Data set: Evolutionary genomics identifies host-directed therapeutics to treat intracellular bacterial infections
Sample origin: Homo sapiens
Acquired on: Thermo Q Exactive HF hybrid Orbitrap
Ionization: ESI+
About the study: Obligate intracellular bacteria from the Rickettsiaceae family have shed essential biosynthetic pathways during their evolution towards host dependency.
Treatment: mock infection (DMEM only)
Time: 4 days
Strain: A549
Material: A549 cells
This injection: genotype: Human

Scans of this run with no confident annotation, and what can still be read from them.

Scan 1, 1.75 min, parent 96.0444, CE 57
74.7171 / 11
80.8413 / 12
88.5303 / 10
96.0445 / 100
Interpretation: Best ion formula, uncertain: C5H6NO+. May be an in-source fragment.

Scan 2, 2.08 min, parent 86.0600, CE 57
51.9960 / 2
58.0652 / 6 [C3H8N+ (CO lost)]
68.0494 / 3 [C4H6N+ (H2O lost)]
69.0337 / 5 [C4H5O+ (NH3 lost)]
69.0700 / 6
86.0600 / 100 [precursor]
Interpretation: Ion C4H8NO+, likely [M+H]+ of C4H7NO; structure open.
Chance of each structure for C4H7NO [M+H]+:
Methacrylamide, C=C(C)C(N)=O: 0.27
crotonoamide, CC=CC(N)=O: 0.03
other: 0.70

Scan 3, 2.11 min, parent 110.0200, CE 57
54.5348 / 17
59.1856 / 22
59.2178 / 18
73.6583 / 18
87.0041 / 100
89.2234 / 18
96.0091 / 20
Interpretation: Probably not a sample metabolite as such: magnesium adduct ion, MgC2H4N3O+. This scan alone may not settle the call.

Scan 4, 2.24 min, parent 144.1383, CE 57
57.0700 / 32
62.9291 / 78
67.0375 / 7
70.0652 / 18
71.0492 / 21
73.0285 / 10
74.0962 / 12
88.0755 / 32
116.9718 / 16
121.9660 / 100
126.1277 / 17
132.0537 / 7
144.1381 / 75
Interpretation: Ion C8H18NO+, likely [M+H]+ of C8H17NO; structure open.

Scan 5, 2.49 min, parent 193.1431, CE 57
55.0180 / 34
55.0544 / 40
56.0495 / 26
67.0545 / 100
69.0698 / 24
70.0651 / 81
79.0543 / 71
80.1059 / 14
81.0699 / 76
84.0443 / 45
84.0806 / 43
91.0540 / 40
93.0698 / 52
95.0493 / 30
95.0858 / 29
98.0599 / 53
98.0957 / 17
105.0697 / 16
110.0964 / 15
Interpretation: By mass alone: 110.0964 C7H12N+, 84.0806 C5H10N+, 70.0651 C4H8N+, 56.0495 C3H6N+. Possible markers: 84.0806 (lysine or pipecolate immonium), 70.0651 (proline immonium).

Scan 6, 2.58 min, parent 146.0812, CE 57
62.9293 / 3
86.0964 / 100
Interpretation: Best ion formula, uncertain: C6H12NO3+. The spectrum may be mixed.

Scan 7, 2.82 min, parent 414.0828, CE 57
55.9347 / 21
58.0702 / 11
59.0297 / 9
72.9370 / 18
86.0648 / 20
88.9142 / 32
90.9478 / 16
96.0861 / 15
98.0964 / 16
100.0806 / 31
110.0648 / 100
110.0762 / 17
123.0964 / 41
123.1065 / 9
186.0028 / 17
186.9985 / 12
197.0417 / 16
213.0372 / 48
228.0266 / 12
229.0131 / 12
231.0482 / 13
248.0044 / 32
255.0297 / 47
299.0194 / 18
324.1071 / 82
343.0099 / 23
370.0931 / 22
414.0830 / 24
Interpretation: Losses from the precursor: CO2 to 370.0931. By mass alone: 98.0964 C6H12N+.

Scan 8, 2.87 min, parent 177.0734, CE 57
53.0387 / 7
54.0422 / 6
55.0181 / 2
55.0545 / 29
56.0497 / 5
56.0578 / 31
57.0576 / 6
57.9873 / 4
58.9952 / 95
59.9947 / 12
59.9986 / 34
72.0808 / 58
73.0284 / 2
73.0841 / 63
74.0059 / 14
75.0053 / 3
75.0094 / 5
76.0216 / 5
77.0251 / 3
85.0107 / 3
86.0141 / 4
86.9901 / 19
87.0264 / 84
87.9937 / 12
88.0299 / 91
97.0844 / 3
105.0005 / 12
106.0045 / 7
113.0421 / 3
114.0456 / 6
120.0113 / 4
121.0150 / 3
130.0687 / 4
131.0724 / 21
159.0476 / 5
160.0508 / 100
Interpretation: By mass alone: 72.0808 C4H10N+, 53.0387 C4H5+. The spectrum may be mixed.

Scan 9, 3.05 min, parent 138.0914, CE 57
67.0545 / 3 [C5H7+ (C3H5NO lost)]
79.0547 / 2 [C6H7+ (C2H5NO lost)]
80.0486 / 2 [C5H6N+ (C3H6O lost)]
94.0651 / 5 [C6H8N+ (C2H4O lost)]
95.0730 / 3
96.0811 / 2 [C6H10N+ (C2H2O lost)]
109.0522 / 6 [C6H7NO+•]
110.0603 / 4 [C6H8NO+ (C2H4 lost)]
138.0914 / 100 [precursor]
Interpretation: The ion is C8H12NO+. This scan alone may not settle the call.
Chance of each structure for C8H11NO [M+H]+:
2-Ethyl-3-hydroxy-6-methylpyridine, CCc1nc(C)ccc1O: 0.12
other: 0.88

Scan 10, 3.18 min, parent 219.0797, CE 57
58.0654 / 31 [C3H8N+]
58.9951 / 19 [C2H3S+]
65.0384 / 6 [C5H5+]
70.0652 / 10 [C4H8N+]
83.9730 / 6
84.0445 / 7 [C4H6NO+]
99.0265 / 38 [C5H7S+]
101.8594 / 7
112.0390 / 11 [C5H6NO2+]
115.0542 / 9
116.0163 / 12 [C4H6NOS+]
116.0531 / 62 [C5H10NS+]
116.0707 / 24 [C5H10NO2+]
117.0572 / 13
120.8713 / 6
130.0648 / 9
132.0808 / 19
143.0744 / 7
144.0445 / 12
159.0916 / 12
160.0758 / 69
202.0533 / 38 [C8H12NO3S+ (NH3 lost)]
202.0862 / 100
217.1316 / 7
219.0799 / 53 [precursor]
Interpretation: Ion C8H15N2O3S+, likely [M+H]+ of C8H14N2O3S; structure open. The call may need more than this one scan. The spectrum may be mixed.
Chance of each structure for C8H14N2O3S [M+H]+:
CC1(C)NC(C(=O)NCC(=O)O)CS1 (in silico): 0.08
C=CCSCC(N)C(=O)NCC(=O)O (in silico): 0.03
other: 0.89

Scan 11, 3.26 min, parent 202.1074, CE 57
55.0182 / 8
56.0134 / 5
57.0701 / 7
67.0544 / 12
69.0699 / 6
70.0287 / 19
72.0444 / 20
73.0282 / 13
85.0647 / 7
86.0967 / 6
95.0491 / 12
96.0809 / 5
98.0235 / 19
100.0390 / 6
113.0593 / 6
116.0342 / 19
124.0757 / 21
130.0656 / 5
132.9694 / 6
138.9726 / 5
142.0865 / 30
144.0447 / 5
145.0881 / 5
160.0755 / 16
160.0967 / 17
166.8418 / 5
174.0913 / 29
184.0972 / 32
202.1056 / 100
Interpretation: Losses from the precursor: H2O to 184.0972, C2H2O to 160.0967, C2H4O2 to 142.0865. By mass alone: 160.0967 C7H14NO3+, 142.0865 C7H12NO2+, 124.0757 C7H10NO+, 116.0342 C4H6NO3+, 113.0593 C6H9O2+, 100.0390 C4H6NO2+, 98.0235 C4H4NO2+, 96.0809 C6H10N+, 95.0491 C6H7O+, 86.0967 C5H12N+, 85.0647 C5H9O+, 73.0282 C3H5O2+, 72.0444 C3H6NO+, 70.0287 C3H4NO+, 69.0699 C5H9+, 67.0544 C5H7+, 57.0701 C4H9+, 56.0134 C2H2NO+, 55.0182 C3H3O+. Possible markers: 86.0967 (leucine or isoleucine immonium).

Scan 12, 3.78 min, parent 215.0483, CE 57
51.0232 / 15 [C4H3+]
52.0266 / 10
53.0388 / 53 [C4H5+]
54.0422 / 34
57.0701 / 10 [C4H9+]
58.0734 / 7
58.9952 / 5 [C2H3S+]
68.0495 / 4
72.0808 / 4
72.9370 / 4
73.0106 / 4
77.0385 / 19 [C6H5+]
78.0420 / 18
80.0495 / 14 [C5H6N+]
81.0333 / 7 [C5H5O+]
81.0574 / 11
85.0106 / 6 [C4H5S+]
95.0492 / 75 [C6H7O+]
96.0525 / 88
97.0760 / 4 [C5H9N2+]
105.0447 / 32 [C6H5N2+]
106.0480 / 37
112.0216 / 29 [C5H6NS+]
113.0298 / 8
114.0373 / 24 [C5H8NS+]
125.0708 / 11 [C6H9N2O+ (C2H2O2S lost)]
130.0318 / 3
140.0164 / 18 [C6H6NOS+ (C2H5NO2 lost)]
141.0005 / 68 [C6H5O2S+ (C2H6N2O lost)]
142.0039 / 100
151.0504 / 6 [C7H7N2O2+ (CH4OS lost)]
158.0271 / 61 [C6H8NO2S+ (C2H3NO lost)]
159.0304 / 85
169.0435 / 6 [C7H9N2OS+ (CH2O2 lost)]
169.0607 / 33 [C7H9N2O3+ (CH2S lost)]
215.0480 / 18 [precursor]
Interpretation: The ion is C8H11N2O3S+. The spectrum may be mixed.

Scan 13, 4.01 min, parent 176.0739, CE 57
55.0544 / 2
56.0497 / 3
57.9874 / 4
58.9952 / 97 [C2H3S+]
72.0444 / 11 [C3H6NO+]
72.0808 / 6 [C4H10N+]
76.0216 / 4
84.0444 / 100 [C4H6NO+ (C3H8OS lost)]
85.0107 / 9 [C4H5S+ (C3H9NO2 lost)]
86.0059 / 51 [C3H4NS+ (C4H10O2 lost)]
86.9900 / 23 [C3H3OS+ (C4H11NO lost)]
87.0264 / 11 [C4H7S+ (C3H7NO2 lost)]
102.0372 / 10 [C4H8NS+ (C3H6O2 lost)]
104.0164 / 4
105.0005 / 22 [C3H5O2S+ (C4H9N lost)]
112.0215 / 40 [C5H6NS+ (C2H8O2 lost)]
114.0372 / 2
130.0321 / 86 [C5H8NOS+ (C2H6O lost)]
131.0160 / 6 [C5H7O2S+ (C2H7N lost)]
132.0116 / 7 [C4H6NO2S+ (C3H8 lost)]
148.0425 / 24 [C5H10NO2S+ (C2H4 lost)]
158.0271 / 8
159.0472 / 5 [C7H11O2S+ (NH3 lost)]
176.0726 / 4 [precursor]
Interpretation: Ion C7H14NO2S+, likely [M+H]+ of C7H13NO2S; structure open. The spectrum may be mixed.
Chance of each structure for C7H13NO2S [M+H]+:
2-propyl-1,3-thiazolidine-4-carboxylic acid, CCCC1NC(C(=O)O)CS1: 0.18
2-propan-2-yl-1,3-thiazolidine-4-carboxylic acid, CC(C)C1NC(C(=O)O)CS1: 0.07
other: 0.75

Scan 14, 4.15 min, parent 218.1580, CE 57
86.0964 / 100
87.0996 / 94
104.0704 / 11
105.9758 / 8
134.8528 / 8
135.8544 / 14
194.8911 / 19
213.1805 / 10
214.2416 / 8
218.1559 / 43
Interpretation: The ion is C10H21N2O3+. The selected precursor is its M+1 isotope peak.

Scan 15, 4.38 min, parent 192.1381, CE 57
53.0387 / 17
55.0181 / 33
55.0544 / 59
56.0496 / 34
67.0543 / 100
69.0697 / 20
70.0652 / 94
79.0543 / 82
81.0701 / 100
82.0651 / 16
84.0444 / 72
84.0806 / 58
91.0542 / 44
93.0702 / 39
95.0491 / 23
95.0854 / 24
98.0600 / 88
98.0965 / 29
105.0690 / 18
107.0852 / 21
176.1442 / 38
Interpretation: By mass alone: 107.0852 C8H11+, 98.0965 C6H12N+, 98.0600 C5H8NO+, 95.0854 C7H11+, 95.0491 C6H7O+, 93.0702 C7H9+, 91.0542 C7H7+, 84.0806 C5H10N+, 84.0444 C4H6NO+, 82.0651 C5H8N+, 81.0701 C6H9+, 79.0543 C6H7+, 70.0652 C4H8N+, 69.0697 C5H9+, 67.0543 C5H7+, 56.0496 C3H6N+, 55.0544 C4H7+, 55.0181 C3H3O+, 53.0387 C4H5+. Possible markers: 91.0542 (benzyl or tropylium), 84.0806 (lysine or pipecolate immonium), 84.0444 (glutamate or glutamine fragment).

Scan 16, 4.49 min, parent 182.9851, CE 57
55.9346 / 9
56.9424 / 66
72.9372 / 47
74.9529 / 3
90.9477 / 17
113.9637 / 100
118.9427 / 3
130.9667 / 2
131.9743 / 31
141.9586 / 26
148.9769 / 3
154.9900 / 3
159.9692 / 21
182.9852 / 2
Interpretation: Reads as inorganic or metal-containing ion.
